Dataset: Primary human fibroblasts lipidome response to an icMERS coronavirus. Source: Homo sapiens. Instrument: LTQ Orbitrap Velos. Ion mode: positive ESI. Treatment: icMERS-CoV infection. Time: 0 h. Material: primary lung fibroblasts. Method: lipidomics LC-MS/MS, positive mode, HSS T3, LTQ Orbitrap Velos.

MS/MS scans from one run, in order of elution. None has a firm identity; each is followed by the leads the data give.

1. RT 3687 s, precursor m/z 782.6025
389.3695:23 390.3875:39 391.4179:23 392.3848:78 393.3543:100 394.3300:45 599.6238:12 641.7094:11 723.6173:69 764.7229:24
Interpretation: Tentative composition C45H85NO7P+. A better scan would help confirm this.

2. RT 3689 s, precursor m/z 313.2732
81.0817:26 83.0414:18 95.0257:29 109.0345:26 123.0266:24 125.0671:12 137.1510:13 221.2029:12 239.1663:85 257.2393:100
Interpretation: The ion is C19H37O3+. A better scan would help confirm this. Some main peaks are unassigned, so the spectrum may be mixed.

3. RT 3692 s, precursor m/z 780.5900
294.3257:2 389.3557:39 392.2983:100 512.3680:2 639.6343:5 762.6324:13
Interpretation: The ion is C45H83NO7P+. A better scan would help confirm this.

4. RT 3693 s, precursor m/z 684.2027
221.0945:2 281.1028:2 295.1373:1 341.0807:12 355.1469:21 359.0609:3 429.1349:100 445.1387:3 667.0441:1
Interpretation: Likely siloxane background ion. A better scan would help confirm this.

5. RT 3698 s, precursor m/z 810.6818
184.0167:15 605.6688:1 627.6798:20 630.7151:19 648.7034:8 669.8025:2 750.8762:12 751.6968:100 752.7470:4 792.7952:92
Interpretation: Tentative composition C48H92NO8+. A better scan would help confirm this. Some main peaks are unassigned, so the spectrum may be mixed.

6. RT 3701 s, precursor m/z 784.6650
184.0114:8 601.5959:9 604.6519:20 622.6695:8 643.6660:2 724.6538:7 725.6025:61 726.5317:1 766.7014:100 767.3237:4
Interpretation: The ion is C46H90NO8+. A better scan would help confirm this. Some main peaks are unassigned, so the spectrum may be mixed.

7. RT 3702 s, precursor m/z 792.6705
184.0736:5 252.2691:13[C17H34N+] 264.2686:100[C18H34N+] 265.2720:10 266.2844:1 282.2795:13[C18H36NO+] 600.6082:1 612.6093:3 614.6237:5[C42H80NO+] 630.6194:3
Interpretation: Likely the lipid HexCer 42:2;O2 (C48H91NO8, [M+H-H2O]+).

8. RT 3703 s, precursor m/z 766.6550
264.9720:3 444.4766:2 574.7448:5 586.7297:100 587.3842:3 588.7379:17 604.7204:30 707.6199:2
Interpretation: The ion is C46H88NO7+. A better scan would help confirm this. Some main peaks are unassigned, so the spectrum may be mixed.

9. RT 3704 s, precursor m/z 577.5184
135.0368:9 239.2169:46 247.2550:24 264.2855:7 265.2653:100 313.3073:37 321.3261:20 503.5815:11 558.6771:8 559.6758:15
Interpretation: The ion is C37H69O4+. A better scan would help confirm this.

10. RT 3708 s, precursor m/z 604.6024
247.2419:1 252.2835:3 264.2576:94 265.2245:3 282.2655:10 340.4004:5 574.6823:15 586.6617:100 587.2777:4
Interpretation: Tentative composition C40H78NO2+. Some main peaks are unassigned, so the spectrum may be mixed.

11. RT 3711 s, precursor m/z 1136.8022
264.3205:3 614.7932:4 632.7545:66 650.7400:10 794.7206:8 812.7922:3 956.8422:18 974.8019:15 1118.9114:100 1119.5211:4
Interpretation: Tentative composition C60H114NO18+. This ion alone may not settle the call. Some main peaks are unassigned, so the spectrum may be mixed.

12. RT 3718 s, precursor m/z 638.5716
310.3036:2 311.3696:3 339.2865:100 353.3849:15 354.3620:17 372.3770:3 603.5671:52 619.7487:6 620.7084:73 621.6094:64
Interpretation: The ion is C39H76NO5+. Some main peaks are unassigned, so the spectrum may be mixed.

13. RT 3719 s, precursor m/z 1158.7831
527.1594:1 996.7318:11[C54H103NNaO13+] 997.7356:5 1158.7847:100[C60H113NNaO18+ (precursor)]
Interpretation: Tentatively CCCCCCCCCCCCCC=CC(O)C(COC1OC(CO)C(O)C(OC2OC(CO)C(O)C(O)C2O)C1OC1OC(CO)C(O)C(O)C1O)NC(=O)CCCCCCCCCCCCCCCCCCCCCCC or a related isomer (C60H113NO18, [M+Na]+). Likely class: Sphingolipids.
Ranked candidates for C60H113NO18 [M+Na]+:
  CCCCCCCCCCCCCC=CC(O)C(COC1OC(CO)C(O)C(OC2OC(CO)C(O)C(O)C2O)C1OC1OC(CO)C(O)C(O)C1O)NC(=O)CCCCCCCCCCCCCCCCCCCCCCC, p=33%
  CCCCCCCCCCCCCC=CC(O)C(COC1OC(COC2OC(CO)C(OC3OC(CO)C(O)C(O)C3O)C(O)C2O)C(O)C(O)C1O)NC(=O)CCCCCCCCCCCCCCCCCCCCCCC, p=9%
  CCCCCCCCCCCCCC=CC(O)C(COC1OC(CO)C(OC2OC(CO)C(OC3OC(CO)C(O)C(O)C3O)C(O)C2O)C(O)C1O)NC(=O)CCCCCCCCCCCCCCCCCCCCCCC, p=7%
  iGb3Cer d18:1/24:0, CCCCCCCCCCCCCC=CC(O)C(COC1OC(CO)C(OC2OC(CO)C(O)C(OC3OC(CO)C(O)C(O)C3O)C2O)C(O)C1O)NC(=O)CCCCCCCCCCCCCCCCCCCCCCC, p=5%
  none of these, p=46%

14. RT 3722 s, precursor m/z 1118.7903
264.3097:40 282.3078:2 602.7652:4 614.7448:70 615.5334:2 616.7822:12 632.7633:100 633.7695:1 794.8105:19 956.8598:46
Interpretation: The ion is C60H112NO17+. A better scan would help confirm this. Some main peaks are unassigned, so the spectrum may be mixed.

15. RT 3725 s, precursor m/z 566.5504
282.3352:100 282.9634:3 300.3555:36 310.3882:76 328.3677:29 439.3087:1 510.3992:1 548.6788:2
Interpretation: The ion is C36H72NO3+. A better scan would help confirm this. Some main peaks are unassigned, so the spectrum may be mixed.

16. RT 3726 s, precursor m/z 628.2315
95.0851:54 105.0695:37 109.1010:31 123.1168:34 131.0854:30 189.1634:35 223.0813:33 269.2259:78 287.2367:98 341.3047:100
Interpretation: By mass alone: 131.0854 C10H11+, 123.1168 C9H15+, 109.1010 C8H13+, 105.0695 C8H9+, 95.0851 C7H11+. No confident formula. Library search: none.

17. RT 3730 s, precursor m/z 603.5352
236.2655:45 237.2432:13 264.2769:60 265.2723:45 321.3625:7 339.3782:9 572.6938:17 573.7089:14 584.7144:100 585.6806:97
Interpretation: Tentative composition C39H71O4+. A better scan would help confirm this. Some main peaks are unassigned, so the spectrum may be mixed.

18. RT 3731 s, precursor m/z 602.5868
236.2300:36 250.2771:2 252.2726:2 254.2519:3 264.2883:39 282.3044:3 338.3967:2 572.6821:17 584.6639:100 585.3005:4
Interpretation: The ion is C40H76NO2+. A better scan would help confirm this. Some main peaks are unassigned, so the spectrum may be mixed.

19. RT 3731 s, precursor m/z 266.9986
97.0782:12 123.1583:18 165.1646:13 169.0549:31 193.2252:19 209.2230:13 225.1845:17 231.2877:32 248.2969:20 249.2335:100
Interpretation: No confident formula. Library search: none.

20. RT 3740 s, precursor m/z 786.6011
183.9950:100 184.9844:4 602.6592:4[C42H84N+] 624.7010:11 645.6689:6 725.6242:3 726.6258:29 727.6820:10 767.7769:2 768.8397:4
Interpretation: Tentative composition C44H85NO8P+. A better scan would help confirm this.

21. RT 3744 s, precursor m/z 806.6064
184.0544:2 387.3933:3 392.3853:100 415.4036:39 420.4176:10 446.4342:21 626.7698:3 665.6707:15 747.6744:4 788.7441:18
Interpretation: The ion is C47H85NO7P+. A better scan would help confirm this.

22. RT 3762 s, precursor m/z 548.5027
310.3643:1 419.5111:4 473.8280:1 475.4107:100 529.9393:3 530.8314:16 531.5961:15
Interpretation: Tentative composition C35H66NO3+. A better scan would help confirm this.

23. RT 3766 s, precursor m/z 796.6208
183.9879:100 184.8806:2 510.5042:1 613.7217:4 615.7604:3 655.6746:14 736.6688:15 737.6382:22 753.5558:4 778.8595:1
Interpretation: Tentative composition C46H87NO7P+. A better scan would help confirm this.

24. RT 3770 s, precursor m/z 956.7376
252.2689:16[C17H34N+] 253.2724:1 264.2685:100[C18H34N+] 265.2719:9 266.2842:1 282.2793:15[C18H36NO+] 283.2824:1 368.3889:3 616.6396:5[C42H82NO+] 632.6347:1
Interpretation: Tentatively the lipid Hex2Cer 42:1;O2 (C54H103NO13, [M+H-H2O]+).

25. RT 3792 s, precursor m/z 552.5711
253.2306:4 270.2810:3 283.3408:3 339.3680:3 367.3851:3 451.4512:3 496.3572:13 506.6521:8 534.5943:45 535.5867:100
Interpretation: Tentative composition C36H74NO2+. A better scan would help confirm this. Some main peaks are unassigned, so the spectrum may be mixed.

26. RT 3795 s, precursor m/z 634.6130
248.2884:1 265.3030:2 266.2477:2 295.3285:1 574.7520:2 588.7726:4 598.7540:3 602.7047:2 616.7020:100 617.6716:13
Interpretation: The ion is C41H80NO3+. A better scan would help confirm this. Some main peaks are unassigned, so the spectrum may be mixed.

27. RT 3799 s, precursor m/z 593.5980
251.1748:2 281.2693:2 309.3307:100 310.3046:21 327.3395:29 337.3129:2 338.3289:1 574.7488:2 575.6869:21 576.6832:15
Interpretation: The ion is C38H77N2O2+. A better scan would help confirm this. Some main peaks are unassigned, so the spectrum may be mixed.

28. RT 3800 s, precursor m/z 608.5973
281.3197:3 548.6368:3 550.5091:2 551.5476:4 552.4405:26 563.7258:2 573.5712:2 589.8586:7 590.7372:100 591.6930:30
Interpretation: Tentative composition C39H78NO3+. Some main peaks are unassigned, so the spectrum may be mixed.

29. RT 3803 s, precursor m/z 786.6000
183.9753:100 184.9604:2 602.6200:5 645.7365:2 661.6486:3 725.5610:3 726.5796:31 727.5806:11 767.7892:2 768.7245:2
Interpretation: Tentative composition C44H85NO8P+.

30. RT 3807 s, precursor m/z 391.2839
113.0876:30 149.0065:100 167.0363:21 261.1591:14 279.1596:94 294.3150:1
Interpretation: C24H39O4+; most likely C24H38O4 as [M+H]+. No structure assigned. Some main peaks are unassigned, so the spectrum may be mixed.

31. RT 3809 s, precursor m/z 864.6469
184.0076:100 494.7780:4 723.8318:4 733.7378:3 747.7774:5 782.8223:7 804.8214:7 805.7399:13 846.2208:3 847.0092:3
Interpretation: Tentative composition C50H91NO8P+.

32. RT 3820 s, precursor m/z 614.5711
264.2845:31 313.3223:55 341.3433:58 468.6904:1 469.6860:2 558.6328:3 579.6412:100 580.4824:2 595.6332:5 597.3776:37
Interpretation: The ion is C37H76NO5+. A better scan would help confirm this. Some main peaks are unassigned, so the spectrum may be mixed.

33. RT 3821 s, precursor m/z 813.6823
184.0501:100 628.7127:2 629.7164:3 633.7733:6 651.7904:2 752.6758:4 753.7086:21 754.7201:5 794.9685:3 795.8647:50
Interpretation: Likely the lipid SM 42:2;O2 (C47H93N2O6P, [M+H]+). A better scan would help confirm this.

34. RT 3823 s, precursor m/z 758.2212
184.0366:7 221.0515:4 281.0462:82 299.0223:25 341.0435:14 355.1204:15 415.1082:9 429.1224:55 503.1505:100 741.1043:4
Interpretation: Likely siloxane background ion. A better scan would help confirm this.
